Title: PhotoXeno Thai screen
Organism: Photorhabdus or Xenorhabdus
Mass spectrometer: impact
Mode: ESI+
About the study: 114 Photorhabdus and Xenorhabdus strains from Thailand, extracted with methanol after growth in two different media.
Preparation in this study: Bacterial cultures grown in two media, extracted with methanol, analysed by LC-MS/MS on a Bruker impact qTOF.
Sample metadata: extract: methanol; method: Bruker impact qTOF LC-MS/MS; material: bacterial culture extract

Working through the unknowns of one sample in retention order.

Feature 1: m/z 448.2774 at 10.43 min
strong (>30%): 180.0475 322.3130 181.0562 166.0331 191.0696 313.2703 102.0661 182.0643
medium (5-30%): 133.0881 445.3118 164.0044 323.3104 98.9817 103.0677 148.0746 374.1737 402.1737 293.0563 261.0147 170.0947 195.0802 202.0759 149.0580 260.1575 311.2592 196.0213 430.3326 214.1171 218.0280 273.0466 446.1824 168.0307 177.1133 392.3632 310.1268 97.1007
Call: Composition C22H43NO6P+; not identified further. This ion alone may not settle the call.

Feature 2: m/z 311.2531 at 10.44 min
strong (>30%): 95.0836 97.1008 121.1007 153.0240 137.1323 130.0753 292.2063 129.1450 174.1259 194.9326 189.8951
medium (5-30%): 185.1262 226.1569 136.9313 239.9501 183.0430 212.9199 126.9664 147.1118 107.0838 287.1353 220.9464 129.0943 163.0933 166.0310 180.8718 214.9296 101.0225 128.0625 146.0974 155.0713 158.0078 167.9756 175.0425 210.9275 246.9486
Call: Small ions: 137.1323 C10H17+, 97.1008 C7H13+. Ranked ion formulas (unconfirmed): C19H35O3+ 0.09. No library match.

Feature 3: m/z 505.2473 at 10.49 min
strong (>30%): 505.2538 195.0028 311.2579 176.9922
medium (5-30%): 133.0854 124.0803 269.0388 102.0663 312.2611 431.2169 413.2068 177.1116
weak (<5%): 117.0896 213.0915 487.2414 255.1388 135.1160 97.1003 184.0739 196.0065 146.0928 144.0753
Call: Ion C22H43NaO9P+, likely [M+Na]+ of C22H43O9P; structure open. Likely class: Glycerophospholipids.
Assigned peaks: 97.1003 C7H13+; 117.0896 C6H13O2+; 133.0854 C6H13O3+; 135.1160 C10H15+; 177.1116 C8H17O4+; 213.0915 C14H13O2+; 255.1388 C17H19O2+; 311.2579 C19H35O3+ (loss of C3H8NaO6P); 487.2414 C22H41NaO8P+ (loss of H2O); 505.2538 C22H43NaO9P+ precursor

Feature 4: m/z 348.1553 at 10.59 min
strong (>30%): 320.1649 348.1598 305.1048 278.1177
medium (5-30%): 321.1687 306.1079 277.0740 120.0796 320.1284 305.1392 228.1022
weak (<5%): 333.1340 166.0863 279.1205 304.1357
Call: Ranked ion formulas (unconfirmed): C22H22NO3+ 0.27. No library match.

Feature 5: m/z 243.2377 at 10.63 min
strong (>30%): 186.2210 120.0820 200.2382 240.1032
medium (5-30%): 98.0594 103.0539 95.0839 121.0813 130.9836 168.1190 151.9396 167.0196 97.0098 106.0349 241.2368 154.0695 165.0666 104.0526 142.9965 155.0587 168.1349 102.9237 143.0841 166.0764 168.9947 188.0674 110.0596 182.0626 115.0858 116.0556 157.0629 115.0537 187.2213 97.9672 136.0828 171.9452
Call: No confident formula. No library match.

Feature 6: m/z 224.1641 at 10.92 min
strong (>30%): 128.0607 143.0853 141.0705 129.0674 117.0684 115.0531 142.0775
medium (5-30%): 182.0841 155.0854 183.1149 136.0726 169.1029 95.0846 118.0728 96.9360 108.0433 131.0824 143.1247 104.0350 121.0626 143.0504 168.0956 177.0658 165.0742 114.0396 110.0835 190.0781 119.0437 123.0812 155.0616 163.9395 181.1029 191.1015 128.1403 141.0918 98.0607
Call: Tentative composition C13H22NO2+. Some main peaks are unassigned, so the spectrum may be mixed.

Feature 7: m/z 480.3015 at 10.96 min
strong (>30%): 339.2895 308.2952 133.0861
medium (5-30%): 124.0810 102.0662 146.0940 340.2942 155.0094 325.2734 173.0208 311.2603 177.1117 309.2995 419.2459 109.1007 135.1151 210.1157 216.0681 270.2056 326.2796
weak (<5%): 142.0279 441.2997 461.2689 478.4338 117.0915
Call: Tentatively the lipid LPE 18:1 (C23H46NO7P, [M+H]+).
Assigned peaks: 109.1007 C8H13+; 117.0915 C6H13O2+; 133.0861 C6H13O3+; 135.1151 C10H15+; 146.0940 C10H12N+; 155.0094 C3H8O5P+; 177.1117 C8H17O4+; 270.2056 C15H28NO3+; 308.2952 C20H38NO+ (loss of C3H9O6P); 325.2734 C20H37O3+ (loss of C3H10NO4P); 339.2895 C21H39O3+ (loss of C2H8NO4P); 441.2997 C21H46O7P+ (loss of C2HN)

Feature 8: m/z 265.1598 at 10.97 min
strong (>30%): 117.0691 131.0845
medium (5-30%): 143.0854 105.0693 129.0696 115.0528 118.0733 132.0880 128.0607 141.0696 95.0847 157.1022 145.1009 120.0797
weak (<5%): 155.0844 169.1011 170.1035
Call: Ranked ion formulas (unconfirmed): C16H25OS+ 0.45; C19H21O+ 0.25. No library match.
